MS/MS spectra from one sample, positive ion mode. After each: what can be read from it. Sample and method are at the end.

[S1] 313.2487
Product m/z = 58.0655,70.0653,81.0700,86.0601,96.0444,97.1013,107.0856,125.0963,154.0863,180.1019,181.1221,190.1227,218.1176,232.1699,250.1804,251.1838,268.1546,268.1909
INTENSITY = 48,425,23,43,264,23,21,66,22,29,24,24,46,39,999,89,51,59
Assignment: Likely formula C17H29NO3 ([M+NH4]+, ion C17H33N2O3+). Eluted at 4.0 min.
Annotated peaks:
  268.1909 C15H26NO3+
  250.1804 C15H24NO2+
  125.0963 C8H13O+
  96.0444 C5H6NO+
  86.0601 C4H8NO+
  70.0653 C4H8N+
  58.0655 C3H8N+

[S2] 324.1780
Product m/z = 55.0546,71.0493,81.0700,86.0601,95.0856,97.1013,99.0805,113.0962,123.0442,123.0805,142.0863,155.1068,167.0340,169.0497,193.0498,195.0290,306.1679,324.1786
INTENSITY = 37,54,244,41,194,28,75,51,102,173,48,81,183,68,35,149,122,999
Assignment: Tentative composition C15H27NNaO5+. A better scan would help confirm this. Eluted at 4.1 min.
Annotated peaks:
  324.1786 C15H27NNaO5+ precursor
  306.1679 C15H25NNaO4+
  169.0497 C8H9O4+
  167.0340 C8H7O4+
  155.1068 C9H15O2+
  142.0863 C7H12NO2+
  123.0805 C8H11O+
  123.0442 C7H7O2+
  113.0962 C7H13O+
  99.0805 C6H11O+
  97.1013 C7H13+
  95.0856 C7H11+
  86.0601 C4H8NO+
  81.0700 C6H9+
  71.0493 C4H7O+
  55.0546 C4H7+

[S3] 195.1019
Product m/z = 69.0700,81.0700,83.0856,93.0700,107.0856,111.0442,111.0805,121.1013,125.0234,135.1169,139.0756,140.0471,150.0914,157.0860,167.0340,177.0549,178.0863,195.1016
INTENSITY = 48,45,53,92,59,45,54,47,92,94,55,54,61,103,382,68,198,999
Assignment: Tentative composition C11H15O3+. Eluted at 4.2 min.
Annotated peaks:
  195.1016 C11H15O3+ precursor
  157.0860 C8H13O3+
  140.0471 C7H8O3+•
  139.0756 C8H11O2+
  125.0234 C6H5O3+
  121.1013 C9H13+
  111.0805 C7H11O+
  111.0442 C6H7O2+
  107.0856 C8H11+
  93.0700 C7H9+
  83.0856 C6H11+
  81.0700 C6H9+
  69.0700 C5H9+

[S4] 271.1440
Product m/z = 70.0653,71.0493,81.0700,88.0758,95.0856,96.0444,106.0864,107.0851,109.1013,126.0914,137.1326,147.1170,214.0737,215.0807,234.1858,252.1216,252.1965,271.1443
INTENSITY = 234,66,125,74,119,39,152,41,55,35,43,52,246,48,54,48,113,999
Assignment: Likely formula C16H18N2O2 ([M+H]+, ion C16H19N2O2+). A better scan would help confirm this. Eluted at 4.0 min.
Annotated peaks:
  271.1443 C16H19N2O2+ precursor
  215.0807 C12H11N2O2+
  214.0737 C12H10N2O2+•
  147.1170 C11H15+
  126.0914 C7H12NO+
  109.1013 C8H13+
  107.0851 C8H11+
  106.0864 C4H12NO2+
  96.0444 C5H6NO+
  95.0856 C7H11+
  88.0758 C4H10NO+
  81.0700 C6H9+
  71.0493 C4H7O+
  70.0653 C4H8N+
Chance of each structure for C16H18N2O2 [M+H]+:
  Quinolactacin A, CCC(C)C1N=C(O)c2c1n(C)c1ccccc1c2=O: 0.29
  Cn1c(=O)c(C2=NCCCCC2)c(O)c2ccccc21 (in silico): 0.06
  none of these: 0.65

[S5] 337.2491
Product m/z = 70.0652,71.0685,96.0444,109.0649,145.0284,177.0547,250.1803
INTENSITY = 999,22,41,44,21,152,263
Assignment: Ranked ion formulas (unconfirmed): C19H33N2O3+ (score 0.75, explains 88%). Top candidate: [M+H]+ of C19H32N2O3. Under C19H33N2O3+: peaks explained: 250.1803 C15H24NO2+, 177.0547 C10H9O3+, 109.0649 C7H9O+, 96.0444 C5H6NO+, 70.0652 C4H8N+. Eluted at 3.9 min.

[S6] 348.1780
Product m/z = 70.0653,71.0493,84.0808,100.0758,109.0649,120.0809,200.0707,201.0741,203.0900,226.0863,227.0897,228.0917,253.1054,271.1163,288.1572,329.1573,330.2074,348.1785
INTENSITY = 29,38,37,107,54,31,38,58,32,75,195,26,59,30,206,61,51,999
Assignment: Tentative composition C17H27NNaO5+. Eluted at 3.9 min.
Annotated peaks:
  348.1785 C17H27NNaO5+ precursor
  288.1572 C15H23NNaO3+
  253.1054 C11H18NaO5+
  227.0897 C9H16NaO5+
  203.0900 C7H16NaO5+
  201.0741 C7H14NaO5+
  120.0809 C8H10N+
  109.0649 C7H9O+
  100.0758 C5H10NO+
  84.0808 C5H10N+
  71.0493 C4H7O+
  70.0653 C4H8N+

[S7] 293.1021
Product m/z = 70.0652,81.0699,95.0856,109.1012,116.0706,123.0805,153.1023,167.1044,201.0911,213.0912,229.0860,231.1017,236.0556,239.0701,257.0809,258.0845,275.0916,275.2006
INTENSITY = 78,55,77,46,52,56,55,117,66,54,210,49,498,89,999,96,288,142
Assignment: Tentatively Altenuene, COc1cc(O)c2c(c1)C1=CC(O)C(O)CC1(C)OC2=O or a related isomer (C15H16O6, [M+H]+). Eluted at 3.9 min.
Annotated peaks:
  275.0916 C15H15O5+
  257.0809 C15H13O4+
  239.0701 C15H11O3+
  231.1017 C14H15O3+
  229.0860 C14H13O3+
  213.0912 C14H13O2+
  201.0911 C13H13O2+
  123.0805 C8H11O+
  109.1012 C8H13+
  95.0856 C7H11+
  81.0699 C6H9+
Chance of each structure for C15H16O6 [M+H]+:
  Altenuene, COc1cc(O)c2c(c1)C1=CC(O)C(O)CC1(C)OC2=O: 0.47
  none of these: 0.53

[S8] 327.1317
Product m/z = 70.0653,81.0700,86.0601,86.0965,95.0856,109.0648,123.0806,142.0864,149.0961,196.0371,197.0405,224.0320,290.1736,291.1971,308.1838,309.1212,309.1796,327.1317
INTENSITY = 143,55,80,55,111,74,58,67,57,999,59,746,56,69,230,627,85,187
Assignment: Likely formula C16H20N2O4 ([M+Na]+, ion C16H20N2NaO4+). This ion alone may not settle the call. Eluted at 4.1 min.
Annotated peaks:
  327.1317 C16H20N2NaO4+ precursor
  309.1212 C16H18N2NaO3+
  224.0320 C11H7NNaO3+
  196.0371 C10H7NNaO2+
  149.0961 C10H13O+
  142.0864 C7H12NO2+
  123.0806 C8H11O+
  109.0648 C7H9O+
  95.0856 C7H11+
  86.0965 C5H12N+
  86.0601 C4H8NO+
  81.0700 C6H9+
  70.0653 C4H8N+

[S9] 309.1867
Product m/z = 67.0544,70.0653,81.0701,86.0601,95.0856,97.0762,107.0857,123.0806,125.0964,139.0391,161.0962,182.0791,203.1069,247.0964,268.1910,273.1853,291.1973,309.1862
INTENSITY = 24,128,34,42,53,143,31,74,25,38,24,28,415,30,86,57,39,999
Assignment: Low-mass fragments fit 125.0964 C8H13O+, 123.0806 C8H11O+, 107.0857 C8H11+, 97.0762 C5H9N2+, 95.0856 C7H11+, 86.0601 C4H8NO+, 81.0701 C6H9+, 70.0653 C4H8N+, 67.0544 C5H7+. Commonly read as 70.0653 (proline immonium), though other structures fit. Eluted at 4.2 min.

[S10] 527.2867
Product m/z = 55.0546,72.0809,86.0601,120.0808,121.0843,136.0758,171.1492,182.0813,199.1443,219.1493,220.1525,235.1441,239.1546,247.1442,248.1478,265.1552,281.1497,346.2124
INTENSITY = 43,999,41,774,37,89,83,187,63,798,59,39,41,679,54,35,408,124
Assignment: Tentatively Bilaid B, CC(C)C(NC(=O)C(N)Cc1ccccc1)C(=O)NC(C(=O)NC(Cc1ccc(O)cc1)C(=O)O)C(C)C or a related isomer (C28H38N4O6, [M+H]+). Likely class: Carboxylic acids and derivatives. Eluted at 4.1 min.
Annotated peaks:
  346.2124 C19H28N3O3+
  281.1497 C14H21N2O4+
  247.1442 C14H19N2O2+
  239.1546 C16H19N2+
  219.1493 C13H19N2O+
  199.1443 C10H19N2O2+
  182.0813 C9H12NO3+
  171.1492 C9H19N2O+
  136.0758 C8H10NO+
  120.0808 C8H10N+
  86.0601 C4H8NO+
  72.0809 C4H10N+
  55.0546 C4H7+
Chance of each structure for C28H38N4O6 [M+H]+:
  Bilaid B, CC(C)C(NC(=O)C(N)Cc1ccccc1)C(=O)NC(C(=O)NC(Cc1ccc(O)cc1)C(=O)O)C(C)C: 0.64
  none of these: 0.36

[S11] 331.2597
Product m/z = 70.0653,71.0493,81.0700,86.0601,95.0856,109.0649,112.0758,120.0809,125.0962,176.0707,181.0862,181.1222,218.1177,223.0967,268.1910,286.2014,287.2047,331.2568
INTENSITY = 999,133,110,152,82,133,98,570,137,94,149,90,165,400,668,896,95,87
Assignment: Mass differences fit C2H7N to 286.2014. Low-mass fragments fit 125.0962 C8H13O+, 120.0809 C8H10N+, 112.0758 C6H10NO+, 109.0649 C7H9O+, 95.0856 C7H11+, 86.0601 C4H8NO+, 81.0700 C6H9+, 71.0493 C4H7O+, 70.0653 C4H8N+. Commonly read as 120.0809 (phenylalanine immonium), 70.0653 (proline immonium), though other structures fit. Ranked ion formulas (unconfirmed): C17H35N2O4+ (score 0.14, explains 82%). Eluted at 4.1 min.

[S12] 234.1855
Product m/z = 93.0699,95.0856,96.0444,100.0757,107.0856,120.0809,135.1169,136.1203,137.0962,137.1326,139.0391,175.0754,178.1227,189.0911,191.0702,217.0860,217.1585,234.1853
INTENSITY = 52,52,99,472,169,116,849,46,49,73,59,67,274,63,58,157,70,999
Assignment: Likely formula C15H23NO ([M+H]+, ion C15H24NO+). Eluted at 4.1 min.
Annotated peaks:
  234.1853 C15H24NO+ precursor
  217.1585 C15H21O+
  178.1227 C11H16NO+
  137.1326 C10H17+
  137.0962 C9H13O+
  135.1169 C10H15+
  120.0809 C8H10N+
  107.0856 C8H11+
  100.0757 C5H10NO+
  96.0444 C5H6NO+
  95.0856 C7H11+
  93.0699 C7H9+

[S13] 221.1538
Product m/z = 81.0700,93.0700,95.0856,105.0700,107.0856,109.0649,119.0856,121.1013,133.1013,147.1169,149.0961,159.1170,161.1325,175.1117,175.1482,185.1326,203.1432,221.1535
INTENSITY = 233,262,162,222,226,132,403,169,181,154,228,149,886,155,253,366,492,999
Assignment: Likely formula C14H20O2 ([M+H]+, ion C14H21O2+). Eluted at 4.0 min.
Annotated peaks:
  221.1535 C14H21O2+ precursor
  203.1432 C14H19O+
  185.1326 C14H17+
  175.1482 C13H19+
  175.1117 C12H15O+
  161.1325 C12H17+
  159.1170 C12H15+
  149.0961 C10H13O+
  147.1169 C11H15+
  133.1013 C10H13+
  121.1013 C9H13+
  119.0856 C9H11+
  109.0649 C7H9O+
  107.0856 C8H11+
  105.0700 C8H9+
  95.0856 C7H11+
  93.0700 C7H9+
  81.0700 C6H9+

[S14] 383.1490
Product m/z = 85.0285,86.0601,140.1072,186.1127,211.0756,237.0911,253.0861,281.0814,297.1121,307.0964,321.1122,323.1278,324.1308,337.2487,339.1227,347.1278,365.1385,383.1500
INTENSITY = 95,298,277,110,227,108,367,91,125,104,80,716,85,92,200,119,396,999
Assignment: Likely formula C22H22O6 ([M+H]+, ion C22H23O6+). Eluted at 4.1 min.
Annotated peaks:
  383.1500 C22H23O6+ precursor
  365.1385 C22H21O5+
  347.1278 C22H19O4+
  339.1227 C20H19O5+
  323.1278 C20H19O4+
  321.1122 C20H17O4+
  307.0964 C19H15O4+
  297.1121 C18H17O4+
  281.0814 C17H13O4+
  253.0861 C16H13O3+
  237.0911 C16H13O2+
  211.0756 C14H11O2+
  85.0285 C4H5O2+
Chance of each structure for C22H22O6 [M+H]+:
  CCc1ccc(O)c2c1CC1CC3CC(=O)C(C(C)=O)C(=O)C3C(=O)C1C2=O: 0.07
  CC(=O)C1(C(C)=O)CC2=CC(=O)C34CC(C(C)=O)(C(C)=O)CC3=CC(=O)C24C1: 0.06
  none of these: 0.87

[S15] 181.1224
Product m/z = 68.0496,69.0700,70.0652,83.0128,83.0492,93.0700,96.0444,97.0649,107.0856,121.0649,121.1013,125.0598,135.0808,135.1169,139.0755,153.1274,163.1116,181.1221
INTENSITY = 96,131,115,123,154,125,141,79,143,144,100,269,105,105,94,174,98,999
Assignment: Mass differences fit CO to 153.1274, CH2O2 to 135.1169, C2H6O to 135.0808, C4H8 to 125.0598. Low-mass fragments fit 163.1116 C11H15O+, 153.1274 C10H17O+, 139.0755 C8H11O2+, 135.1169 C10H15+, 135.0808 C9H11O+, 125.0598 C7H9O2+, 121.1013 C9H13+, 121.0649 C8H9O+, 107.0856 C8H11+, 97.0649 C6H9O+, 93.0700 C7H9+, 83.0492 C5H7O+, 83.0128 C4H3O2+, 69.0700 C5H9+. Eluted at 4.1 min.

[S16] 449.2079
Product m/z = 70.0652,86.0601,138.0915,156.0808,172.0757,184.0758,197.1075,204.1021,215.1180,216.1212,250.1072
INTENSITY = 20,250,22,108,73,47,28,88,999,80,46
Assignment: Low-mass fragments fit 156.0808 C11H10N+, 86.0601 C4H8NO+. Ranked ion formulas (unconfirmed): C26H29N2O5+ (score 0.22, explains 86%). Eluted at 4.1 min.

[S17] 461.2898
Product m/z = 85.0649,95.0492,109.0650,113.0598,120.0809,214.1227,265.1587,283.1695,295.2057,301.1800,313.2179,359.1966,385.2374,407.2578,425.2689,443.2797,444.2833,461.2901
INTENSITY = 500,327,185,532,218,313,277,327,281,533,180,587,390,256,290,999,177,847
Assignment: Mass differences fit H2O to 443.2797, 2 H2O to 425.2689, 3 H2O to 407.2578. Low-mass fragments fit 120.0809 C8H10N+, 113.0598 C6H9O2+, 109.0650 C7H9O+, 95.0492 C6H7O+, 85.0649 C5H9O+. Commonly read as 120.0809 (phenylalanine immonium), though other structures fit. Eluted at 4.0 min.

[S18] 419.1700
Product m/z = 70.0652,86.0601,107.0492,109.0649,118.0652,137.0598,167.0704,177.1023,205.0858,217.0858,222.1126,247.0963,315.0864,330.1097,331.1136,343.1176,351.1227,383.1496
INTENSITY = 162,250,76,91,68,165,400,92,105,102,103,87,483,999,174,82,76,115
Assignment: Mass differences fit 2 H2O to 383.1496. Low-mass fragments fit 137.0598 C8H9O2+, 118.0652 C8H8N+, 109.0649 C7H9O+, 107.0492 C7H7O+, 86.0601 C4H8NO+, 70.0652 C4H8N+. Commonly read as 70.0652 (proline immonium), though other structures fit. Eluted at 4.1 min.

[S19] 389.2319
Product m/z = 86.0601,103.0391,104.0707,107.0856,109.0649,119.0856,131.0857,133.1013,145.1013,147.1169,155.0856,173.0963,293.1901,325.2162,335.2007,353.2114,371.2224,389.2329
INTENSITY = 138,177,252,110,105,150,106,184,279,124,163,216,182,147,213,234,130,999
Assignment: Mass differences fit H2O to 371.2224, 2 H2O to 353.2114, 3 H2O to 335.2007, CH2O2 + H2O to 325.2162. Low-mass fragments fit 155.0856 C12H11+, 147.1169 C11H15+, 145.1013 C11H13+, 133.1013 C10H13+, 131.0857 C10H11+, 119.0856 C9H11+, 109.0649 C7H9O+, 107.0856 C8H11+, 104.0707 C4H10NO2+, 103.0391 C4H7O3+, 86.0601 C4H8NO+. Eluted at 4.1 min.

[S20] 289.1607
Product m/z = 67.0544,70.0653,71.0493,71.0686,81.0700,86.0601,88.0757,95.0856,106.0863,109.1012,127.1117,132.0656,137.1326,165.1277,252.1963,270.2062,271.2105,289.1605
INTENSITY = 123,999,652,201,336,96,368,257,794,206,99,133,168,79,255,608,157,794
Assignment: Low-mass fragments fit 165.1277 C11H17O+, 137.1326 C10H17+, 127.1117 C8H15O+, 109.1012 C8H13+, 106.0863 C4H12NO2+, 95.0856 C7H11+, 88.0757 C4H10NO+, 86.0601 C4H8NO+, 81.0700 C6H9+, 71.0493 C4H7O+, 70.0653 C4H8N+, 67.0544 C5H7+. Commonly read as 70.0653 (proline immonium), though other structures fit. Eluted at 4.1 min.

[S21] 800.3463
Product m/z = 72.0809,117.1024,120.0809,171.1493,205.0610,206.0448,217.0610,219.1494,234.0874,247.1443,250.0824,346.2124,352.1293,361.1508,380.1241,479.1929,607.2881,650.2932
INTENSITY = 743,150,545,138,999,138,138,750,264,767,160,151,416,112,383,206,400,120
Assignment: Low-mass fragments fit 171.1493 C9H19N2O+, 120.0809 C8H10N+, 117.1024 C5H13N2O+, 72.0809 C4H10N+. Commonly read as 120.0809 (phenylalanine immonium), though other structures fit. Eluted at 4.1 min.

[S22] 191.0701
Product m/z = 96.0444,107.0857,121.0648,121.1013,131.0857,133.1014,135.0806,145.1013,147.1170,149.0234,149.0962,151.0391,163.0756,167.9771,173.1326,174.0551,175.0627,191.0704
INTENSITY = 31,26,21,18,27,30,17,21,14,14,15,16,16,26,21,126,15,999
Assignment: The ion is C11H11O3+. A better scan would help confirm this. Eluted at 4.1 min.

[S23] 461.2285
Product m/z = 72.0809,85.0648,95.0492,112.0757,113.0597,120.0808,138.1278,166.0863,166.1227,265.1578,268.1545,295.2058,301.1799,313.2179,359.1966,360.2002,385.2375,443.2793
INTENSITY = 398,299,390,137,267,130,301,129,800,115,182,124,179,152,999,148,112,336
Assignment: Tentative composition C24H33N2O7+. This ion alone may not settle the call. Eluted at 3.9 min.
Annotated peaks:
  359.1966 C20H27N2O4+
  301.1799 C19H25O3+
  295.2058 C21H27O+
  268.1545 C14H22NO4+
  166.1227 C10H16NO+
  166.0863 C9H12NO2+
  138.1278 C9H16N+
  120.0808 C8H10N+
  113.0597 C6H9O2+
  112.0757 C6H10NO+
  95.0492 C6H7O+
  85.0648 C5H9O+
  72.0809 C4H10N+

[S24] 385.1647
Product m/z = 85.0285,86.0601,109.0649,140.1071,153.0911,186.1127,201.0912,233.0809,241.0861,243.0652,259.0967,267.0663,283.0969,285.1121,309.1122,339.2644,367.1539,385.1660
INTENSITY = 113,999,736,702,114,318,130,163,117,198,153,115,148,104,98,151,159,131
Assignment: Mass differences fit H2O to 367.1539. Low-mass fragments fit 153.0911 C9H13O2+, 140.1071 C8H14NO+, 109.0649 C7H9O+, 86.0601 C4H8NO+, 85.0285 C4H5O2+. Eluted at 4.0 min.

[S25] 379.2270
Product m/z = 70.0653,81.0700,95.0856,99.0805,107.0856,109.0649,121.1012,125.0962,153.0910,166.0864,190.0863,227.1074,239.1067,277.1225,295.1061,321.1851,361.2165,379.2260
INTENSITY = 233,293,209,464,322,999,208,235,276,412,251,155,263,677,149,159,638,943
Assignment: Mass differences fit H2O to 361.2165. Low-mass fragments fit 166.0864 C9H12NO2+, 125.0962 C8H13O+, 121.1012 C9H13+, 109.0649 C7H9O+, 107.0856 C8H11+, 99.0805 C6H11O+, 95.0856 C7H11+, 81.0700 C6H9+, 70.0653 C4H8N+. Commonly read as 70.0653 (proline immonium), though other structures fit. Eluted at 4.0 min.

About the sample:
Source given for the study: Alternaria
Instrument: Q Exactive
Preparation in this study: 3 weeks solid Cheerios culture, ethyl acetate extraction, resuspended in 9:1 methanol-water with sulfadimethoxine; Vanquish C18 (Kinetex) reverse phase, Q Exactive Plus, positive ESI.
Material: fungal culture extract
Extract: ethyl acetate
Method: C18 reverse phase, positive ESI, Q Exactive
Time: 3 weeks
Study: Chemical and Genetic Fungal Diversity
Tags: LCMS, ALTERNARIA
